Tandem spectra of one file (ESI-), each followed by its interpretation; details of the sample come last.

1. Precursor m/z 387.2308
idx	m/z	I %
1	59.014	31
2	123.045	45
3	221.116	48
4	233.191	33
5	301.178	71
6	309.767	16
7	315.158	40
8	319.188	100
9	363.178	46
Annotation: By mass alone: 123.045 C7H7O2-, 59.014 C2H3O2-. Collision energy 27.5.

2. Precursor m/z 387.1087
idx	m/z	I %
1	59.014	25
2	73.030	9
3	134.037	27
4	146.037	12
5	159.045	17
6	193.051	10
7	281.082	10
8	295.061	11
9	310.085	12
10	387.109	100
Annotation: [M-H]- of C20H20O8; a weak lead is COc1cc(C2C(C(=O)O)C(c3ccc(O)c(OC)c3)C2C(=O)O)ccc1O or something close to it. Collision energy 27.5.
Candidates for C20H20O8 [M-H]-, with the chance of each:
- COc1cc(C2C(C(=O)O)C(c3ccc(O)c(OC)c3)C2C(=O)O)ccc1O: 0.22
- COc1cc(C2C(C(=O)O)C(C(=O)O)C2c2ccc(O)c(OC)c2)ccc1O: 0.18
- none of these: 0.60
Annotated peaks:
- 387.109 C20H19O8- (precursor)
- 310.085 C18H14O5-•
- 295.061 C17H11O5-
- 281.082 C17H13O4-
- 193.051 C10H9O4-
- 159.045 C10H7O2-
- 146.037 C9H6O2-•
- 134.037 C8H6O2-•
- 73.030 C3H5O2-
- 59.014 C2H3O2-

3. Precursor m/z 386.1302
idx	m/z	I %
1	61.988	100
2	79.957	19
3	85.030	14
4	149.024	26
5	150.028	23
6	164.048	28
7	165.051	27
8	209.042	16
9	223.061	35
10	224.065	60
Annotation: By mass alone: 85.030 C4H5O2-. Collision energy 27.5.

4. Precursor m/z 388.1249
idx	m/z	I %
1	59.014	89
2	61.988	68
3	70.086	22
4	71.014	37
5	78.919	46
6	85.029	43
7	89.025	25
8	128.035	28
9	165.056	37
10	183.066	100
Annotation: Ion formula probably C16H22NO10-. Collision energy 27.5.
Annotated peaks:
- 183.066 C9H11O4-
- 165.056 C9H9O3-
- 128.035 C5H6NO3-
- 89.025 C3H5O3-
- 85.029 C4H5O2-
- 71.014 C3H3O2-
- 59.014 C2H3O2-

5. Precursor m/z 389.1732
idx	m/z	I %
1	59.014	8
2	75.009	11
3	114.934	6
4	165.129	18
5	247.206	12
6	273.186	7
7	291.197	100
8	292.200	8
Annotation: Precursor loses H3PO4 to 291.197. Formula candidates: C18H30O7P- 0.80. The first would be C18H31O7P as [M-H]-. Under C18H30O7P-: assigned ions: 291.197 C18H27O3-, 247.206 C17H27O-, 165.129 C11H17O-, 75.009 C2H3O3-, 59.014 C2H3O2-. Collision energy 27.5.

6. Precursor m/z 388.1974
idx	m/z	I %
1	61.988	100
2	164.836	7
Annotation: Ion formula probably C18H30NO8-. Collision energy 27.5.

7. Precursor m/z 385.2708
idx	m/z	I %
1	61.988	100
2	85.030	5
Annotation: Ion formula probably C20H37N2O5-. Collision energy 27.5.
Annotated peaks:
- 85.030 C4H5O2-

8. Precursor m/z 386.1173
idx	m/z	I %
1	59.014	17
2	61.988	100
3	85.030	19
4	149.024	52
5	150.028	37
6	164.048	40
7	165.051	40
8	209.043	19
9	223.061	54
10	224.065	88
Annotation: Precursor loses C6H10O5 to 224.065. By mass alone: 85.030 C4H5O2-, 59.014 C2H3O2-. Collision energy 27.5.

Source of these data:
Species named by the depositors: Rostellularia procumbens
MS platform: Q Exactive
Title: Reference metabolome of Rostellularia procumbens, several tissues, redundant spectra removed
